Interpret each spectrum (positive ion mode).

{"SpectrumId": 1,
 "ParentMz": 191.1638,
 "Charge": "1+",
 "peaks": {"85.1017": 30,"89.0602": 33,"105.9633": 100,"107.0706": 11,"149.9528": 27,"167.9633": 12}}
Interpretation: Ion formula probably C10H23O3+. The call may need more than this one scan. Much of the strong signal is not assigned to this ion. Observed at 4.9 min.

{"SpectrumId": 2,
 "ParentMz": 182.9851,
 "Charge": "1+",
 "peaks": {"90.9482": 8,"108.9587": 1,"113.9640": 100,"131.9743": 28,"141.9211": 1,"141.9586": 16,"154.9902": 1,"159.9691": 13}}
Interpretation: Reads as inorganic or metal-containing ion. Observed at 5.0 min.

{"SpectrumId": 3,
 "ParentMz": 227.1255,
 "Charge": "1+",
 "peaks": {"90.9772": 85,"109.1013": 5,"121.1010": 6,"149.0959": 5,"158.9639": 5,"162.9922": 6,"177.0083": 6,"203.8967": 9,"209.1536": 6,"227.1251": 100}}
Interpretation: Ion formula probably C10H20NaO4+. The call may need more than this one scan. Observed at 5.0 min.

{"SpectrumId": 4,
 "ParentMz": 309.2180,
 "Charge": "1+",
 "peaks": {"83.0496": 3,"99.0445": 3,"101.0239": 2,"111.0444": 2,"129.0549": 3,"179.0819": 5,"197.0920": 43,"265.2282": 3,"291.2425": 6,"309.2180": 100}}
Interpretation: Low-mass fragments fit 129.0549 C6H9O3+, 111.0444 C6H7O2+, 101.0239 C4H5O3+, 99.0445 C5H7O2+, 83.0496 C5H7O+. Candidate ion formulas, none certain: C17H29N2O3+ 0.13. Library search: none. Observed at 5.0 min.

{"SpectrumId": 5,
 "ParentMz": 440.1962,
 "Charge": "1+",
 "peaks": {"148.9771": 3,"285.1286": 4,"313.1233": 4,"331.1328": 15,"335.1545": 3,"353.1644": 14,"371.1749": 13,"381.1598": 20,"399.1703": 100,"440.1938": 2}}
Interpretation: No confident formula. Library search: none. Observed at 5.1 min.

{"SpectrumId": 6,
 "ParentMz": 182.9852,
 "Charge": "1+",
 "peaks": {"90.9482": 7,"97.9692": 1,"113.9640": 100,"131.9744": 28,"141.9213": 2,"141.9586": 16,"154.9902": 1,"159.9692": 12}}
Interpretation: Reads as inorganic or metal-containing ion. Observed at 5.1 min.

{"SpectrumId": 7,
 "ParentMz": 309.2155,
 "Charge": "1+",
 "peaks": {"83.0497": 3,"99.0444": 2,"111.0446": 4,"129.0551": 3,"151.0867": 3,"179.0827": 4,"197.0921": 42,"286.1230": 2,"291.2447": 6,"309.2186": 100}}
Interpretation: Low-mass fragments fit 151.0867 C8H11N2O+, 129.0551 C6H9O3+, 99.0444 C5H7O2+, 83.0497 C5H7O+. No confident formula. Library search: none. Observed at 5.1 min.

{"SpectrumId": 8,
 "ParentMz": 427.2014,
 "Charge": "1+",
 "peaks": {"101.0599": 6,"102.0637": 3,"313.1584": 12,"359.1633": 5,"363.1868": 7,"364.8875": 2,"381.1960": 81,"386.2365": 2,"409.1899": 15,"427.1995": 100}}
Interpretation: Losses from the precursor: CH2O2 to 381.1960. Low-mass fragments fit 101.0599 C5H9O2+. No confident formula. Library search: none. Observed at 5.2 min.

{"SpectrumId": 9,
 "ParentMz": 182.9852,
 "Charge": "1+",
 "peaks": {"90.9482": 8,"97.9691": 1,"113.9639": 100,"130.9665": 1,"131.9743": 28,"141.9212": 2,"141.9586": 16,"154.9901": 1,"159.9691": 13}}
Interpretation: Reads as inorganic or metal-containing ion. Observed at 5.2 min.

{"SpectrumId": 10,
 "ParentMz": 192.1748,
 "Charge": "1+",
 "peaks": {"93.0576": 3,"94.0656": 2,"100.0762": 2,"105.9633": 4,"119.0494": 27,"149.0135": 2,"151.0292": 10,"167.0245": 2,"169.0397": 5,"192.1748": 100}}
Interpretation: Low-mass fragments fit 94.0656 C6H8N+. No confident formula. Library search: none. Observed at 5.2 min.

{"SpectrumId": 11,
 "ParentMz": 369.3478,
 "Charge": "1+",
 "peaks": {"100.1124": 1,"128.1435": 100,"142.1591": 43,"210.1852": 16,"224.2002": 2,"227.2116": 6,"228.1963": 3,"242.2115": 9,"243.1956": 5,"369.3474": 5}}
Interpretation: Ion formula probably C22H45N2O2+. Observed at 5.2 min.
Peak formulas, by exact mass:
  369.3474 precursor
  242.2115 C14H28NO2+
  227.2116 C13H27N2O+
  210.1852 C13H24NO+
  142.1591 C9H20N+
  128.1435 C8H18N+

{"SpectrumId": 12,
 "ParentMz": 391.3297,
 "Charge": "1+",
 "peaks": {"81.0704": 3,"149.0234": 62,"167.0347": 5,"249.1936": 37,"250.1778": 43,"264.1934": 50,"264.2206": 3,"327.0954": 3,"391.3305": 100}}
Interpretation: Ion formula probably C22H44N2NaO2+. This ion alone may not settle the call. Observed at 5.2 min.
Peak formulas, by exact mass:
  391.3305 precursor
  264.1934 C14H27NNaO2+
  250.1778 C13H25NNaO2+
  249.1936 C13H26N2NaO+
  81.0704 C6H9+

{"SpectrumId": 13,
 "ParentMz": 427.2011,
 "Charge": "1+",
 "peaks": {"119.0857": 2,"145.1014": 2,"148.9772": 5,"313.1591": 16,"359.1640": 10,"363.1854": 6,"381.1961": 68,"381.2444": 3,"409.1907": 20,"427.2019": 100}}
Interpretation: Losses from the precursor: H2O to 409.1907, CH2O2 to 381.1961. Candidate ion formulas, none certain: C19H31N4O5S+ 0.27. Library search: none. Observed at 5.3 min.

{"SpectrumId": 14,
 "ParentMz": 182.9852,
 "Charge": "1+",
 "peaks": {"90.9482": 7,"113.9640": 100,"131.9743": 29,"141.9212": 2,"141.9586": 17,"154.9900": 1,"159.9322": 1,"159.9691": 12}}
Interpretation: Reads as inorganic or metal-containing ion. Observed at 5.3 min.

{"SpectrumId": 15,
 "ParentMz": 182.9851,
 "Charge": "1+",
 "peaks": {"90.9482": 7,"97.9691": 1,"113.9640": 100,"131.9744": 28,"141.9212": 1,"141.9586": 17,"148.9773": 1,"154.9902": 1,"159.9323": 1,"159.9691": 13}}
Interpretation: Reads as inorganic or metal-containing ion. Observed at 5.4 min.

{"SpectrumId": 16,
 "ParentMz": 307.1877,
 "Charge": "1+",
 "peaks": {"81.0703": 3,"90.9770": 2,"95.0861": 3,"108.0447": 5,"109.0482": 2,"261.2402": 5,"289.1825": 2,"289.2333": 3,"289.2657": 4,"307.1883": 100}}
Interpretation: Low-mass fragments fit 95.0861 C7H11+, 81.0703 C6H9+. No confident formula. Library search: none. Observed at 5.4 min.

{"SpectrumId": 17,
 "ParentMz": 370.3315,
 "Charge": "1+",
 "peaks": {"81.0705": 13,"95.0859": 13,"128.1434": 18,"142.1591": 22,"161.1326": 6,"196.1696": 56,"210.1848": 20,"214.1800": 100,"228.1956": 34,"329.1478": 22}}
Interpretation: C22H44NO3+; most likely C22H43NO3 as [M+H]+. No structure assigned. Observed at 5.5 min.
Peak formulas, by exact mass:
  228.1956 C13H26NO2+
  214.1800 C12H24NO2+
  196.1696 C12H22NO+
  161.1326 C12H17+
  142.1591 C9H20N+
  128.1434 C8H18N+
  95.0859 C7H11+
  81.0705 C6H9+

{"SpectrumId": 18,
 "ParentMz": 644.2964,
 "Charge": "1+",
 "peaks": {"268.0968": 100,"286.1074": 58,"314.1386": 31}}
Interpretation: [2M+NH4]+ of C18H19NO4, probably Coumarin 314, CCOC(=O)c1cc2cc3c4c(c2oc1=O)CCCN4CCC3. Likely class: Coumarins and derivatives. This ion alone may not settle the call. Observed at 5.7 min.
Peak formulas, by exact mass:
  314.1386 C18H20NO4+
  286.1074 C16H16NO4+ (piece *OC(=O)c1cc2cc3c4c(c2oc1=O)CCCN4CCC3)
  268.0968 C16H14NO3+ (piece *C(=O)c1cc2cc3c4c(c2oc1=O)CCCN4CCC3)

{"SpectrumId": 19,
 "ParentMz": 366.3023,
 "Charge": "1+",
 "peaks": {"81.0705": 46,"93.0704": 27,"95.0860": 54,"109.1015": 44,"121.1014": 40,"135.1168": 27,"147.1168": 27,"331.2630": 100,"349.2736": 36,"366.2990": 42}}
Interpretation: Low-mass fragments fit 147.1168 C11H15+, 135.1168 C10H15+, 121.1014 C9H13+, 109.1015 C8H13+, 95.0860 C7H11+, 93.0704 C7H9+, 81.0705 C6H9+. No confident formula. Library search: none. Observed at 5.7 min.

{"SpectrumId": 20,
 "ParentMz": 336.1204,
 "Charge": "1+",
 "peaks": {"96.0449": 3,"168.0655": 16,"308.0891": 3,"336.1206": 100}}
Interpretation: Ion formula probably C18H19NNaO4+. Observed at 5.8 min.
Peak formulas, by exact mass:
  336.1206 precursor
  168.0655 C8H10NO3+
  96.0449 C5H6NO+

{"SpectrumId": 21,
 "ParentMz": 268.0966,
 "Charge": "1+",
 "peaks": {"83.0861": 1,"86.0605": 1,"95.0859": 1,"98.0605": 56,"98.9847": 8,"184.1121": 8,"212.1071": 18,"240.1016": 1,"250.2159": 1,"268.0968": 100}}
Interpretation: Ion formula C16H14NO3+; adduct and structure open. Likely class: Coumarins and derivatives. A better scan would help confirm this. Observed at 5.8 min.
Peak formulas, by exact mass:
  268.0968 precursor
  212.1071 C14H14NO+
  184.1121 C13H14N+
  98.0605 C5H8NO+

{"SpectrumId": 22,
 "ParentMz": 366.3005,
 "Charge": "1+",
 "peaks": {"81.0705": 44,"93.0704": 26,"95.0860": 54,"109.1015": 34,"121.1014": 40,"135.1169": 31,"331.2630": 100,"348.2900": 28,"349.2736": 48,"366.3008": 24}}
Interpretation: Ion formula C22H40NO3+; adduct and structure open. Observed at 5.8 min.
Peak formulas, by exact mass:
  366.3008 precursor
  349.2736 C22H37O3+
  348.2900 C22H38NO2+
  135.1169 C10H15+
  121.1014 C9H13+
  109.1015 C8H13+
  95.0860 C7H11+
  93.0704 C7H9+
  81.0705 C6H9+

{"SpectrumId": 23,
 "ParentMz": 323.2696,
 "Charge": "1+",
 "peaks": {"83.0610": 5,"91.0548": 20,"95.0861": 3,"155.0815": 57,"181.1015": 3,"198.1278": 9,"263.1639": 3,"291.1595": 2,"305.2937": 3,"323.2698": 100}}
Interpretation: Low-mass fragments fit 155.0815 C7H11N2O2+, 91.0548 C7H7+, 83.0610 C4H7N2+. Commonly read as 91.0548 (benzyl or tropylium), though other structures fit. Candidate ion formulas, none certain: C19H35N2O2+ 0.44. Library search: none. Observed at 5.8 min.

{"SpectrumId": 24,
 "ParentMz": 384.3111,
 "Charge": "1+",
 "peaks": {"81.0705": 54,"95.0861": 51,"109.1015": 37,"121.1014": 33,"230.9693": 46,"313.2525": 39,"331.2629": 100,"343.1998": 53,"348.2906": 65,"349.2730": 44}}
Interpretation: Ion formula C22H42NO4+; adduct and structure open. Observed at 5.8 min.
Peak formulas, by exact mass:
  348.2906 C22H38NO2+
  313.2525 C22H33O+
  121.1014 C9H13+
  109.1015 C8H13+
  95.0861 C7H11+
  81.0705 C6H9+

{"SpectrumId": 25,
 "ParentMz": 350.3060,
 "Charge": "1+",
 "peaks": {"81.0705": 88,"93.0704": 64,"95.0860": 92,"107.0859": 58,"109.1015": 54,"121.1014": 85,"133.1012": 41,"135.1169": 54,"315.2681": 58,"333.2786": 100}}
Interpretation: Ion formula C22H40NO2+; adduct and structure open. Observed at 5.9 min.
Peak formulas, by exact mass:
  135.1169 C10H15+
  133.1012 C10H13+
  121.1014 C9H13+
  109.1015 C8H13+
  107.0859 C8H11+
  95.0860 C7H11+
  93.0704 C7H9+
  81.0705 C6H9+

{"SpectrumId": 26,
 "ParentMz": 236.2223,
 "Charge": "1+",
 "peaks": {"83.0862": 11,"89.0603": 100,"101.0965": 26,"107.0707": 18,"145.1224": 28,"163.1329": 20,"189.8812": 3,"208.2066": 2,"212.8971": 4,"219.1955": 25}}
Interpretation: [M+NH4]+ of C12H26O3, probably 1-[2-(2-butoxyethoxy)ethoxy]butane, CCCCOCCOCCOCCCC. Observed at 5.9 min.
Peak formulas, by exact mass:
  219.1955 C12H27O3+
  163.1329 C8H19O3+ (piece *OCCOCCOCCCC)
  107.0707 C4H11O3+
  101.0965 C6H13O+ (piece *CCOCCCC)
  83.0862 C6H11+
Structure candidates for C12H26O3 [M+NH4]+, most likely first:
  1-[2-(2-butoxyethoxy)ethoxy]butane, CCCCOCCOCCOCCCC, p=80%
  not listed, p=20%

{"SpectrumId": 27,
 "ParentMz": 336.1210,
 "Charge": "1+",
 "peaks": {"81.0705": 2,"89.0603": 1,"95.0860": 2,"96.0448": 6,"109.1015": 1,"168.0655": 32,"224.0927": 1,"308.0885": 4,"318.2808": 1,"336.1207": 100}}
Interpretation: Ion formula probably C18H19NNaO4+. Observed at 5.9 min.
Peak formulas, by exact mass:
  336.1207 precursor
  168.0655 C8H10NO3+
  96.0448 C5H6NO+
  95.0860 C7H11+
  81.0705 C6H9+

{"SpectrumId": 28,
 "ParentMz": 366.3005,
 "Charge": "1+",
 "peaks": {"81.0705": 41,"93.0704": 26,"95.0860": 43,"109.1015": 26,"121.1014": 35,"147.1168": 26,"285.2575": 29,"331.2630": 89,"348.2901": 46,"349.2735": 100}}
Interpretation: Ion formula C22H40NO3+; adduct and structure open. Observed at 5.9 min.
Peak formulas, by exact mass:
  348.2901 C22H38NO2+
  285.2575 C21H33+
  147.1168 C11H15+
  121.1014 C9H13+
  109.1015 C8H13+
  95.0860 C7H11+
  93.0704 C7H9+
  81.0705 C6H9+

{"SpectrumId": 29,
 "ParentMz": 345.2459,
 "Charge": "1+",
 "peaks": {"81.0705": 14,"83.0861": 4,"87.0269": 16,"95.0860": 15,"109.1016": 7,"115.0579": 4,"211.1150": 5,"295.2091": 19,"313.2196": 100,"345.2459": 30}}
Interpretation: Losses from the precursor: CH4O to 313.2196. Candidate ion formulas, none certain: C19H37O3S+ 0.80. Under C19H37O3S+: fragments: 313.2196 C18H33O2S+, 295.2091 C18H31OS+, 109.1016 C8H13+, 95.0860 C7H11+, 87.0269 C4H7S+, 83.0861 C6H11+, 81.0705 C6H9+. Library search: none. Observed at 6.0 min.

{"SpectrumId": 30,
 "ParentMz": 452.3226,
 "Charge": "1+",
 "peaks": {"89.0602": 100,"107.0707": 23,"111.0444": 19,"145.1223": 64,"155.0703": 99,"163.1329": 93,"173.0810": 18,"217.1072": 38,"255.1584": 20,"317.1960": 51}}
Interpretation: [M+NH4]+ of C22H42O8; best candidate, uncertain: Bis[2-(2-butoxyethoxy)ethyl] hexandioate, CCCCOCCOCCOC(=O)CCCCC(=O)OCCOCCOCCCC. Observed at 6.0 min.
Peak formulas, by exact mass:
  217.1072 C10H17O5+
  173.0810 C8H13O4+
  163.1329 C8H19O3+
  155.0703 C8H11O3+
  145.1223 C8H17O2+
  111.0444 C6H7O2+
  107.0707 C4H11O3+
  89.0602 C4H9O2+
Structure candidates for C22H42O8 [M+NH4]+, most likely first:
  Bis[2-(2-butoxyethoxy)ethyl] hexandioate, CCCCOCCOCCOC(=O)CCCCC(=O)OCCOCCOCCCC, p=70%
  bis[2-(2-butoxyethoxy)ethyl] 2-propylpropanedioate, CCCCOCCOCCOC(=O)C(CCC)C(=O)OCCOCCOCCCC, p=3%
  not listed, p=27%

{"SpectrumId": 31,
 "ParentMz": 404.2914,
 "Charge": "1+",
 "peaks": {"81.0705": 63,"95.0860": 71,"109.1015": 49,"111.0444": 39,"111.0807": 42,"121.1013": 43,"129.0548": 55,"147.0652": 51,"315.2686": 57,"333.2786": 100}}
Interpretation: Low-mass fragments fit 129.0548 C6H9O3+, 121.1013 C9H13+, 111.0807 C7H11O+, 111.0444 C6H7O2+, 109.1015 C8H13+, 95.0860 C7H11+, 81.0705 C6H9+. No confident formula. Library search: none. Observed at 6.0 min.

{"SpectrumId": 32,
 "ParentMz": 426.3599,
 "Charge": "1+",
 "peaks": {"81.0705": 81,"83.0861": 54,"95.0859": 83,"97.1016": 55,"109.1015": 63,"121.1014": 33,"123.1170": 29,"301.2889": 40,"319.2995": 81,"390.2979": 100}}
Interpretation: Low-mass fragments fit 123.1170 C9H15+, 121.1014 C9H13+, 109.1015 C8H13+, 97.1016 C7H13+, 95.0859 C7H11+, 83.0861 C6H11+, 81.0705 C6H9+. No confident formula. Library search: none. Observed at 6.0 min.

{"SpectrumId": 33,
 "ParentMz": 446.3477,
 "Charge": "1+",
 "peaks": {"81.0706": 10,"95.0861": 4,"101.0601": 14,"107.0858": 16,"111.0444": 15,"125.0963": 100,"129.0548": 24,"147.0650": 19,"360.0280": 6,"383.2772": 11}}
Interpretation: C24H48NO6+; most likely C24H44O6 as [M+NH4]+. No structure assigned. Likely class: Fatty Acyls. Observed at 6.1 min.
Peak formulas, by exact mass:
  147.0650 C6H11O4+
  129.0548 C6H9O3+
  125.0963 C8H13O+
  111.0444 C6H7O2+
  107.0858 C8H11+
  101.0601 C5H9O2+
  95.0861 C7H11+
  81.0706 C6H9+

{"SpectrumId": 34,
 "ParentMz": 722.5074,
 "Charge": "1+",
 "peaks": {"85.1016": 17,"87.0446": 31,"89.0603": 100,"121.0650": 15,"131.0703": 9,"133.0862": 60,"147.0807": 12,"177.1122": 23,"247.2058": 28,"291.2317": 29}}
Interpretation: [M+NH4]+ of C37H68O12; a weak lead is CCCCCCCCCc1ccc(OCCOCCOCCOCCOCCOCCOCCOCCOCCOCCOCCO)cc1 or something close to it. Likely class: Phenol ethers. Observed at 6.1 min.
Peak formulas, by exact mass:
  291.2317 C19H31O2+
  247.2058 C17H27O+
  177.1122 C8H17O4+
  147.0807 C10H11O+
  133.0862 C6H13O3+
  131.0703 C6H11O3+
  121.0650 C8H9O+
  89.0603 C4H9O2+
  87.0446 C4H7O2+
  85.1016 C6H13+
Structure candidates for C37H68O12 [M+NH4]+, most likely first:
  CCCCCCCCCc1ccc(OCCOCCOCCOCCOCCOCCOCCOCCOCCOCCOCCO)cc1, p=37%
  CCCCCCC(C)(C)c1ccc(OCCOCCOCCOCCOCCOCCOCCOCCOCCOCCOCCO)cc1, p=11%
  CCC(C)CCC(CC)c1ccc(OCCOCCOCCOCCOCCOCCOCCOCCOCCOCCOCCO)cc1, p=6%
  not listed, p=46%

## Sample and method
Instrument: Q Exactive
Study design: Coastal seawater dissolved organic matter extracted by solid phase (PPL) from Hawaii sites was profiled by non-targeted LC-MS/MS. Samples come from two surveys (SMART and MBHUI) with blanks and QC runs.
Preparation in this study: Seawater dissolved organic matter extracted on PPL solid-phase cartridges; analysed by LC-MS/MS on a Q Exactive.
Run type: pooled QC
Title: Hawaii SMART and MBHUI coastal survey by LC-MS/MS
Tags: DOM, Hawaii, Non-targeted LC-MS/MS
MassIVE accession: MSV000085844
